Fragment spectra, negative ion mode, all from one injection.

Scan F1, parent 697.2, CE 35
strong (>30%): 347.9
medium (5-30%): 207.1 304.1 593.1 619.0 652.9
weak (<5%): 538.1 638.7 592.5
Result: Best ion formula, uncertain: C32H37N6O8S2-. Another ion of the same compound would help confirm this. RT = 2.5 min

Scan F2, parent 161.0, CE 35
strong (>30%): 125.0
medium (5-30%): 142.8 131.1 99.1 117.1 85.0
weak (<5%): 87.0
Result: Best ion formula, uncertain: C6H3Cl2O-. May be an in-source fragment. RT = 2.6 min

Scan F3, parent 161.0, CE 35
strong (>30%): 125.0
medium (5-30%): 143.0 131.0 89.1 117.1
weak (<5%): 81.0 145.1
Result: Best ion formula, uncertain: C6H3Cl2O-. May be an in-source fragment. RT = 2.6 min

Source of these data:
Listed for the study as a whole: Jatropha curcas, blank sample
MS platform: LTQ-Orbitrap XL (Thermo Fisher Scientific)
Run details: tissue: fruit; dev stage: stage 2; isolate: KDRI2022_SE15_JC0002; organism: Jatropha curcas
Study: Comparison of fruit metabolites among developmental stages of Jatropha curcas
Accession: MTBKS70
